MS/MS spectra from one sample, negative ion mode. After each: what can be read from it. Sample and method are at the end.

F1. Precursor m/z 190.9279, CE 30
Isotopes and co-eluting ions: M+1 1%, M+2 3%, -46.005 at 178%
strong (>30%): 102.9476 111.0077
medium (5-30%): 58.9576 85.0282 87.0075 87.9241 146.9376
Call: Likely inorganic or metal-containing ion. Confidence 0.80. Retention 0.7 min.

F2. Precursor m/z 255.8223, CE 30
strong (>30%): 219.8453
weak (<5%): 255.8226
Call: Likely inorganic or metal-containing ion. A better scan would help confirm this. Confidence 0.78. Retention 0.8 min.

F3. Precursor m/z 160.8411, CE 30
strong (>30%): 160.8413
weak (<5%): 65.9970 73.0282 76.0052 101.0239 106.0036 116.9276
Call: Likely inorganic or metal-containing ion. A better scan would help confirm this. Confidence 0.78. Retention 0.8 min.

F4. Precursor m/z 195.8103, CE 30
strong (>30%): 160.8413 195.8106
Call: Likely inorganic or metal-containing ion. Confidence 0.80. Retention 0.8 min.

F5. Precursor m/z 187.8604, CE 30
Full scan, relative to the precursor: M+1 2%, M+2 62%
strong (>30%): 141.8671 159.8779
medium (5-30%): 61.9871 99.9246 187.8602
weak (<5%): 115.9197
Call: Likely inorganic or metal-containing ion. Confidence 0.80. Retention 0.8 min.

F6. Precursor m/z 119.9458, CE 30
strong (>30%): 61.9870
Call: Likely inorganic or metal-containing ion. Confidence 0.65. Retention 0.8 min.

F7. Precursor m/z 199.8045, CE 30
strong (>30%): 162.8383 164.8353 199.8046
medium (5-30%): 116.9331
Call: Likely inorganic or metal-containing ion. A better scan would help confirm this. Confidence 0.78. Retention 0.8 min.

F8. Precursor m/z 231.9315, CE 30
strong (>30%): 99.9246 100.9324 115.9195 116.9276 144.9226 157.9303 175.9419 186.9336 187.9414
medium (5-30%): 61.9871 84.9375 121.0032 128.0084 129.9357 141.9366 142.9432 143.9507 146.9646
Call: Likely inorganic or metal-containing ion. Confidence 0.80. Retention 0.8 min.

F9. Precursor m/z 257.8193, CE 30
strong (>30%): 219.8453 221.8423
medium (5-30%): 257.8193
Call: Likely inorganic or metal-containing ion. Confidence 0.80. Retention 0.8 min.

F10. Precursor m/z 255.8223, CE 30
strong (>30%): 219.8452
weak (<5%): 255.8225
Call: Likely inorganic or metal-containing ion. A better scan would help confirm this. Confidence 0.78. Retention 0.8 min.

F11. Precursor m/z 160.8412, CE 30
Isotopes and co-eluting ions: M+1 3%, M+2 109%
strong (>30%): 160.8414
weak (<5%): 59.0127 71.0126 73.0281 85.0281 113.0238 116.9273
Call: Likely inorganic or metal-containing ion. A better scan would help confirm this. Confidence 0.76. Retention 0.8 min.

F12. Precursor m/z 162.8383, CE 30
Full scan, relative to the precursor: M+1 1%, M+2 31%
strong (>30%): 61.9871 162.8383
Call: Likely inorganic or metal-containing ion. A better scan would help confirm this. Confidence 0.78. Retention 0.8 min.

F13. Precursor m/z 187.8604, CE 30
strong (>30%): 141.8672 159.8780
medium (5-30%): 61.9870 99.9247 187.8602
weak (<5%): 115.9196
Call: Likely inorganic or metal-containing ion. Confidence 0.80. Retention 0.8 min.

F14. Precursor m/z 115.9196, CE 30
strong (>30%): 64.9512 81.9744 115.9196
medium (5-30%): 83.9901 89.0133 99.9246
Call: Likely inorganic or metal-containing ion. Confidence 0.80. Retention 0.8 min.

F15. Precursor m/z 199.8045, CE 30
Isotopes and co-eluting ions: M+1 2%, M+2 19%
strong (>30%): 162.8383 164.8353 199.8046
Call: Likely inorganic or metal-containing ion. A better scan would help confirm this. Confidence 0.78. Retention 0.9 min.

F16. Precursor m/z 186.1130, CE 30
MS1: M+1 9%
strong (>30%): 125.0962 [C8H13O-] 186.1130 [C9H16NO3- precursor]
medium (5-30%): 97.0645 [C6H9O-] 139.8717
weak (<5%): 142.1230 [C8H16NO-]
Call: Tentatively 9-amino-9-oxononanoic acid, NC(=O)CCCCCCCC(=O)O (C9H17NO3, [M-H]-). Confidence 0.59. Retention 0.9 min.
Structure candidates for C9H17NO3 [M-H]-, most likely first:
  9-amino-9-oxononanoic acid, NC(=O)CCCCCCCC(=O)O, p=0.59
  3-(2-amino-2-oxoethyl)-5-methylhexanoic acid, CC(C)CC(CC(N)=O)CC(=O)O, p=0.04
  other, p=0.37

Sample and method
Sample origin: Arabidopsis thaliana
MS platform: Thermo Q Exactive HF hybrid Orbitrap
Sample: material: plant tissue; method: HILIC amide, negative mode
Project: Arabidopsis Nit1 knockout metabolomics
Repository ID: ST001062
